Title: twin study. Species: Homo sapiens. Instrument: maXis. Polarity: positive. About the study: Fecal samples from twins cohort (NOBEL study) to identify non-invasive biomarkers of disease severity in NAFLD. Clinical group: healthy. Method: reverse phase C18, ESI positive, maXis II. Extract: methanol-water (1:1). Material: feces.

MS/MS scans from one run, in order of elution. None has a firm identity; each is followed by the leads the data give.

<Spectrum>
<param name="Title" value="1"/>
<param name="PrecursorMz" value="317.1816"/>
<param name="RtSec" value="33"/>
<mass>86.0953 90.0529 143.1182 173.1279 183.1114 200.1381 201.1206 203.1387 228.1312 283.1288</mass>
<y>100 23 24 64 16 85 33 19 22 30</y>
<ion>"C5H12N+" "" "" "C8H17N2O2+" "C9H15N2O2+" "C9H18N3O2+" "" "C9H19N2O3+" "" ""</ion>
</Spectrum>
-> Ion formula probably C13H25N4O5+.
Candidates for C13H24N4O5 [M+H]+, with the chance of each: CCC(C)C(NC(=O)CNC(=O)CN)C(=O)NC(C)C(=O)O, p=17% | Leu-Asn-Ala, CC(C)CC(N)C(=O)NC(CC(N)=O)C(=O)NC(C)C(=O)O, p=9% | CC(C)CC(NC(=O)CNC(=O)CN)C(=O)NC(C)C(=O)O, p=6% | Asn-Ile-Ala, CCC(C)C(NC(=O)C(N)CC(N)=O)C(=O)NC(C)C(=O)O, p=6% | none of these, p=62%

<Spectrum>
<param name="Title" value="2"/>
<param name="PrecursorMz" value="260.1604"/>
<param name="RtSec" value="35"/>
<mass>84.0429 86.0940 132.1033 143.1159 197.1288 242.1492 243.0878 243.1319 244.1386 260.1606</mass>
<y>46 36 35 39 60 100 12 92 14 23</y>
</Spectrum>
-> The ion is C11H22N3O4+. This scan alone may not settle the call.

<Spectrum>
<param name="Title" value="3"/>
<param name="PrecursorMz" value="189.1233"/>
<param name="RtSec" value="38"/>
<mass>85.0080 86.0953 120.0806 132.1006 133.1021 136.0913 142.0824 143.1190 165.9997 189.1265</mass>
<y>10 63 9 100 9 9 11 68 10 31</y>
<ion>"" "C5H12N+" "" "C6H14NO2+" "" "" "" "" "" ""</ion>
</Spectrum>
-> C8H17N2O3+; most likely C8H16N2O3 as [M+H]+. No structure assigned. Class: Carboxylic acids and derivatives. This scan alone may not settle the call.
Candidates for C8H16N2O3 [M+H]+, with the chance of each: Gly-Leu, CC(C)CC(NC(=O)CN)C(=O)O, p=30% | none of these, p=70%

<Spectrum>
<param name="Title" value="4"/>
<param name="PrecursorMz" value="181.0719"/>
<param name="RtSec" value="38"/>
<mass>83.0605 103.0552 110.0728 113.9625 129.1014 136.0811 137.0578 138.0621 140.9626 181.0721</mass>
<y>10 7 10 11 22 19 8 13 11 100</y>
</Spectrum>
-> Ion formula probably C7H9N4O2+.

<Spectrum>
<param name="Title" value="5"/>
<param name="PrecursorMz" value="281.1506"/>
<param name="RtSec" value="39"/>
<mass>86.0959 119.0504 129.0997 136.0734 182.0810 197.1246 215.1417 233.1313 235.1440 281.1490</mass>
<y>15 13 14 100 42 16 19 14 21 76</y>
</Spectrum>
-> The ion is C14H21N2O4+. This scan alone may not settle the call.

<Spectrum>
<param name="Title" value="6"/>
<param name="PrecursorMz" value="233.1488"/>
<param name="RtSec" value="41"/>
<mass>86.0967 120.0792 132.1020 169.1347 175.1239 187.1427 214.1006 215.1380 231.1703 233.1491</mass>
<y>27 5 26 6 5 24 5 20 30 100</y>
<ion>"C5H12N+" "" "C6H14NO2+" "" "" "C9H19N2O2+" "" "C10H19N2O3+" "" "C10H21N2O4+ (precursor)"</ion>
</Spectrum>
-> C10H21N2O4+; most likely C10H20N2O4 as [M+H]+. No structure assigned. Class: Carboxylic acids and derivatives.
Candidates for C10H20N2O4 [M+H]+, with the chance of each: Threonylleucine, CC(C)CC(NC(=O)C(N)C(C)O)C(=O)O, p=9% | 2-[(3-amino-2-hydroxybutanoyl)amino]-4-methylpentanoic acid, CC(C)CC(NC(=O)C(O)C(C)N)C(=O)O, p=8% | none of these, p=83%

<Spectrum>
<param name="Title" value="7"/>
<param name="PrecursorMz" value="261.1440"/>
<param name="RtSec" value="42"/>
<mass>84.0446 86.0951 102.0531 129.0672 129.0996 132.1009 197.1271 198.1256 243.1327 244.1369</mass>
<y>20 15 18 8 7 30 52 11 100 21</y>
<ion>"C4H6NO+" "C5H12N+" "" "" "" "C6H14NO2+" "C10H17N2O2+" "" "C11H19N2O4+" ""</ion>
</Spectrum>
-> C11H21N2O5+; most likely C11H20N2O5 as [M+H]+. No structure assigned. Class: Carboxylic acids and derivatives. This scan alone may not settle the call.
Candidates for C11H20N2O5 [M+H]+, with the chance of each: glutamylisoleucine, CCC(C)C(NC(=O)C(N)CCC(=O)O)C(=O)O, p=6% | Glu-Leu, CC(C)CC(NC(=O)C(N)CCC(=O)O)C(=O)O, p=5% | gamma-Glutamylleucine, CC(C)CC(NC(=O)CCC(N)C(=O)O)C(=O)O, p=3% | none of these, p=86%

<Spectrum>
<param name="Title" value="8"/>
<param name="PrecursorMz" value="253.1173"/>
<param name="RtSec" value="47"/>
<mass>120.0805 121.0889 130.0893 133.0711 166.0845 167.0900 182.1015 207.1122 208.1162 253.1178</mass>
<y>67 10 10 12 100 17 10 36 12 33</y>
<ion>"C8H10N+" "C8H11N+•" "" "" "C9H12NO2+" "" "" "C11H15N2O2+" "" "C12H17N2O4+ (precursor)"</ion>
</Spectrum>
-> C12H17N2O4+; most likely C12H16N2O4 as [M+H]+. No structure assigned. Class: Carboxylic acids and derivatives.
Candidates for C12H16N2O4 [M+H]+, with the chance of each: Ser-phe, NC(CO)C(=O)NC(Cc1ccccc1)C(=O)O, p=20% | none of these, p=80%

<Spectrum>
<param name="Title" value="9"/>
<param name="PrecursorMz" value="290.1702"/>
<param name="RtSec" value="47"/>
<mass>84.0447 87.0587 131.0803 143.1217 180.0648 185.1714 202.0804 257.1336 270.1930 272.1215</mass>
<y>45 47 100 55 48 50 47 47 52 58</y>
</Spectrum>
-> Ion formula probably C12H24N3O5+.

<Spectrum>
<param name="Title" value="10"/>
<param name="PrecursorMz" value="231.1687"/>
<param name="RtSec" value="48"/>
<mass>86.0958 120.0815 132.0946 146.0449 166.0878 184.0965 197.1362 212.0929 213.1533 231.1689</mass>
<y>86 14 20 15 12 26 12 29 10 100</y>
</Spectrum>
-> The ion is C11H23N2O3+. This scan alone may not settle the call.

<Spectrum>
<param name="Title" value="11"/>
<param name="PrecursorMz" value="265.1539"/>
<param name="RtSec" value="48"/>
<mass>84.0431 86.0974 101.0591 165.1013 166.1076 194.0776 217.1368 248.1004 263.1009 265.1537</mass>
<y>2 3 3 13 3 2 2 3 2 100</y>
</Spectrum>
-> Ion formula probably C14H21N2O3+.

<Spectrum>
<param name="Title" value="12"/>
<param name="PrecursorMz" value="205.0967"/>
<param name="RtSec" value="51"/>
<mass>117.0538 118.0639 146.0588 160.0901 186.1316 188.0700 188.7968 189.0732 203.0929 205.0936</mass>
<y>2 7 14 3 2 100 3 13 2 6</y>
<ion>"" "C8H8N+" "C9H8NO+" "" "" "C11H10NO2+" "" "" "" ""</ion>
</Spectrum>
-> Likely Tryptophan, NC(Cc1c[nH]c2ccccc12)C(=O)O (C11H12N2O2, [M+H]+). Class: Indoles and derivatives. This scan alone may not settle the call.
Candidates for C11H12N2O2 [M+H]+, with the chance of each: Tryptophan, NC(Cc1c[nH]c2ccccc12)C(=O)O, p=72% | none of these, p=28%

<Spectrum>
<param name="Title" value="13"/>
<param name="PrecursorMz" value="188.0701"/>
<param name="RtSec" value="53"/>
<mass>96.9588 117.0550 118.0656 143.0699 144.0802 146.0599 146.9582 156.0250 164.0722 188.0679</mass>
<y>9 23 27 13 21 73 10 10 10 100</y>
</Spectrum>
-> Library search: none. No formula scored well. Losses from the precursor: C2H2O to 146.0599, CO2 to 144.0802. Fragments with one fitting formula: 144.0802 C10H10N+, 117.0550 C5H9O3+.

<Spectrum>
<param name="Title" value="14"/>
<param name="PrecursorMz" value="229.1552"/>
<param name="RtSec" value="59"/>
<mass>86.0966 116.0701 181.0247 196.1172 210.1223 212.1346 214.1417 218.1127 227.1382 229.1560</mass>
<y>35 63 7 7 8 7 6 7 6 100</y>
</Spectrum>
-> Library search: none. Ranked ion formulas (unconfirmed): C11H21N2O3+, score 0.23. Fragments with one fitting formula: 116.0701 C5H10NO2+, 86.0966 C5H12N+. Commonly read as 86.0966 (leucine or isoleucine immonium), though other structures fit.

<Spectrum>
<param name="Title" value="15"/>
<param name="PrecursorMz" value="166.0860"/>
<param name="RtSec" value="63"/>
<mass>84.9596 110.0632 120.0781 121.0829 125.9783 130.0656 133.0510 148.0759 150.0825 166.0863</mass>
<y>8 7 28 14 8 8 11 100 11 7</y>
<ion>"" "" "" "" "" "" "C8H7NO+•" "C9H10NO+" "" "C9H12NO2+ (precursor)"</ion>
</Spectrum>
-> C9H12NO2+; most likely C9H11NO2 as [M+H]+. No structure assigned. This scan alone may not settle the call.
Candidates for C9H11NO2 [M+H]+, with the chance of each: 2-(Dimethylamino)benzoic acid, CN(C)c1ccccc1C(=O)O, p=11% | none of these, p=89%

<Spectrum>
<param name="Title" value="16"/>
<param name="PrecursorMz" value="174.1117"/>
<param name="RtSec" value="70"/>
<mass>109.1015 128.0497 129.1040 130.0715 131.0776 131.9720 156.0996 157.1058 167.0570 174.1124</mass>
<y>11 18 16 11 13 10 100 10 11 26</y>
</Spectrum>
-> Ion formula probably C8H16NO3+.

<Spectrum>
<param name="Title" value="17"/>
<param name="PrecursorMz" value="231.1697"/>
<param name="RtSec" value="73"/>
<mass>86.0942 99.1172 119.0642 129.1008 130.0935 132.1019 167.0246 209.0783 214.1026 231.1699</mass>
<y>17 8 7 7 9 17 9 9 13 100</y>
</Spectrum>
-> The ion is C11H23N2O3+. This scan alone may not settle the call.

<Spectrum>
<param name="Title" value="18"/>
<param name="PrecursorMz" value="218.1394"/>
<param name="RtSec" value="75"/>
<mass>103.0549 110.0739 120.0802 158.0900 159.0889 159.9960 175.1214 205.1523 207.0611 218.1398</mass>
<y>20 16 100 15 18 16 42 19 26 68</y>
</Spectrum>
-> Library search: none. No formula scored well.

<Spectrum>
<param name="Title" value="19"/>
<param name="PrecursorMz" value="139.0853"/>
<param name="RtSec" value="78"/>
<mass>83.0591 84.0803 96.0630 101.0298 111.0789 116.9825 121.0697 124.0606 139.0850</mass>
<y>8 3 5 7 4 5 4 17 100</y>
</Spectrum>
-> C7H11N2O+; most likely C7H10N2O as [M+H]+. No structure assigned.

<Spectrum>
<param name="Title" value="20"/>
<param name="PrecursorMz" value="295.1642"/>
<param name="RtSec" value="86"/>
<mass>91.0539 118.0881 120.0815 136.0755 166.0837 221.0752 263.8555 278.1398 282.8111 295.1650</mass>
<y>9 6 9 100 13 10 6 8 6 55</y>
<ion>"C7H7+" "" "" "C8H10NO+" "" "" "" "" "" "C15H23N2O4+ (precursor)"</ion>
</Spectrum>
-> [M+H]+ of C15H22N2O4; a weak lead is H-Tyr-Leu-OH, CC(C)CC(NC(=O)C(N)Cc1ccc(O)cc1)C(=O)O or something close to it. Class: Carboxylic acids and derivatives.
Candidates for C15H22N2O4 [M+H]+, with the chance of each: H-Tyr-Leu-OH, CC(C)CC(NC(=O)C(N)Cc1ccc(O)cc1)C(=O)O, p=10% | CCCCC(NC(=O)C(N)Cc1ccc(O)cc1)C(=O)O, p=5% | none of these, p=85%

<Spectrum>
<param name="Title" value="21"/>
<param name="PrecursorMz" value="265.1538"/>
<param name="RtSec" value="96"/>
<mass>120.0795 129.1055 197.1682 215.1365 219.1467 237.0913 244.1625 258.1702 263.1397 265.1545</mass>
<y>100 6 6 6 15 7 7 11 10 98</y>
<ion>"C8H10N+" "" "" "" "" "" "" "" "" "C14H21N2O3+ (precursor)"</ion>
</Spectrum>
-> C14H21N2O3+; most likely C14H20N2O3 as [M+H]+. No structure assigned. This scan alone may not settle the call.
Candidates for C14H20N2O3 [M+H]+, with the chance of each: Phenylalanylvaline, CC(C)C(NC(=O)C(N)Cc1ccccc1)C(=O)O, p=18% | none of these, p=82%

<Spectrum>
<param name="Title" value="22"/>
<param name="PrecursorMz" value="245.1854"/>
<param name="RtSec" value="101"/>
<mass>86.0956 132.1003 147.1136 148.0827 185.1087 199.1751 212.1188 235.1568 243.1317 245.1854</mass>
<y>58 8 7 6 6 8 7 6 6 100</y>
<ion>"C5H12N+" "C6H14NO2+" "" "" "" "" "" "" "" "C12H25N2O3+ (precursor)"</ion>
</Spectrum>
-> C12H25N2O3+; most likely C12H24N2O3 as [M+H]+. No structure assigned. Class: Carboxylic acids and derivatives.
Candidates for C12H24N2O3 [M+H]+, with the chance of each: Leucylleucine, CC(C)CC(N)C(=O)NC(CC(C)C)C(=O)O, p=26% | H-Leu-Ile-OH, CCC(C)C(NC(=O)C(N)CC(C)C)C(=O)O, p=9% | H-Ile-Leu-OH, CCC(C)C(N)C(=O)NC(CC(C)C)C(=O)O, p=4% | none of these, p=61%

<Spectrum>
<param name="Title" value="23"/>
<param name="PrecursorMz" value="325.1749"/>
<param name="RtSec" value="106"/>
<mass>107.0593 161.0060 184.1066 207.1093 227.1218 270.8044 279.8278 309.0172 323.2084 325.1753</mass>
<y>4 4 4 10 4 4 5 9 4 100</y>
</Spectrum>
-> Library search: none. No formula scored well. Fragments with one fitting formula: 107.0593 C6H7N2+.

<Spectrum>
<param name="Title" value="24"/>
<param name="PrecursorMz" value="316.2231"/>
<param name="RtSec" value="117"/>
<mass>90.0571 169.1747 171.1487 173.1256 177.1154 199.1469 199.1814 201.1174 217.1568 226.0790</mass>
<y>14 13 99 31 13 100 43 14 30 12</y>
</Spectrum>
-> Ion formula probably C15H30N3O4+. Some main peaks are unassigned, so the spectrum may be mixed.

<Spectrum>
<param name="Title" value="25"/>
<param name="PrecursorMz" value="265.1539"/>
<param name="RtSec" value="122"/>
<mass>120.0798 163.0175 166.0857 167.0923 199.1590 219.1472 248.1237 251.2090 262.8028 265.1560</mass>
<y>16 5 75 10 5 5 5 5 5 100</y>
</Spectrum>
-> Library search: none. Ranked ion formulas (unconfirmed): C14H21N2O3+, score 0.93. Top candidate: [M+H]+ of C14H20N2O3. If C14H21N2O3+: fragment formulas: 219.1472 C13H19N2O+, 166.0857 C9H12NO2+, 120.0798 C8H10N+.

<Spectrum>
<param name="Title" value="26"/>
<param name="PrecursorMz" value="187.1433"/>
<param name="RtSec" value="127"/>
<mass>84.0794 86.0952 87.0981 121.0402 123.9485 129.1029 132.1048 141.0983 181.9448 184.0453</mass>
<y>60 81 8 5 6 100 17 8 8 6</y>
<ion>"C5H10N+" "C5H12N+" "" "" "" "" "" "" "" ""</ion>
</Spectrum>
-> C9H19N2O2+; most likely C9H18N2O2 as [M+H]+. No structure assigned. This scan alone may not settle the call.

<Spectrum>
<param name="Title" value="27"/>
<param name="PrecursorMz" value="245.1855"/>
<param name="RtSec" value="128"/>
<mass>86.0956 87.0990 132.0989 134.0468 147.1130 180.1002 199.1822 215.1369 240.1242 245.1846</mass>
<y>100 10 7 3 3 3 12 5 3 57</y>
<ion>"C5H12N+" "" "" "" "" "" "" "C10H19N2O3+" "" "C12H25N2O3+ (precursor)"</ion>
</Spectrum>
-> [M+H]+ of C12H24N2O3; a weak lead is Leucylleucine, CC(C)CC(N)C(=O)NC(CC(C)C)C(=O)O or something close to it. Class: Carboxylic acids and derivatives.
Candidates for C12H24N2O3 [M+H]+, with the chance of each: Leucylleucine, CC(C)CC(N)C(=O)NC(CC(C)C)C(=O)O, p=50% | H-Leu-Ile-OH, CCC(C)C(NC(=O)C(N)CC(C)C)C(=O)O, p=7% | H-Ile-Leu-OH, CCC(C)C(N)C(=O)NC(CC(C)C)C(=O)O, p=4% | none of these, p=39%

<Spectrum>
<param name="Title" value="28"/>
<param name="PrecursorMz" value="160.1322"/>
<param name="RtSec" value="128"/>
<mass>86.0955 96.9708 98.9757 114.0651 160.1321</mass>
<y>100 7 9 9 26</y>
<ion>"C5H12N+" "" "" "" "C8H18NO2+ (precursor)"</ion>
</Spectrum>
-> Ion formula probably C8H18NO2+. This scan alone may not settle the call.

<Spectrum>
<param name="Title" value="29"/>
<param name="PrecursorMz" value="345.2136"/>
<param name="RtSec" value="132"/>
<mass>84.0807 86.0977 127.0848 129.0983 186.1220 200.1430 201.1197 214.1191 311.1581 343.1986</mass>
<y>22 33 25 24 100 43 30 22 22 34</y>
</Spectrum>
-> Ion formula probably C15H29N4O5+. This scan alone may not settle the call.

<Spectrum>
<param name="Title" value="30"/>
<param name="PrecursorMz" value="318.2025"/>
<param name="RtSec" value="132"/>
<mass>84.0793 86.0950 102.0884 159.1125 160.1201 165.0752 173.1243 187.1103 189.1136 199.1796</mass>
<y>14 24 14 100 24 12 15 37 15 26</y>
<ion>"" "" "" "C7H15N2O2+" "" "C6H13O5+" "" "C13H15O+" "C12H15NO+•" "C11H23N2O+"</ion>
</Spectrum>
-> C14H28N3O5+; most likely C14H27N3O5 as [M+H]+. No structure assigned. This scan alone may not settle the call.
Candidates for C14H27N3O5 [M+H]+, with the chance of each: Ser-Val-Ile, CCC(C)C(NC(=O)C(NC(=O)C(N)CO)C(C)C)C(=O)O, p=16% | Ser-Ile-Val, CCC(C)C(NC(=O)C(N)CO)C(=O)NC(C(=O)O)C(C)C, p=9% | Ser-Leu-Val, CC(C)CC(NC(=O)C(N)CO)C(=O)NC(C(=O)O)C(C)C, p=8% | Ser-Val-Leu, CC(C)CC(NC(=O)C(NC(=O)C(N)CO)C(C)C)C(=O)O, p=6% | Leu-Ser-Val, CC(C)CC(N)C(=O)NC(CO)C(=O)NC(C(=O)O)C(C)C, p=6% | none of these, p=55%
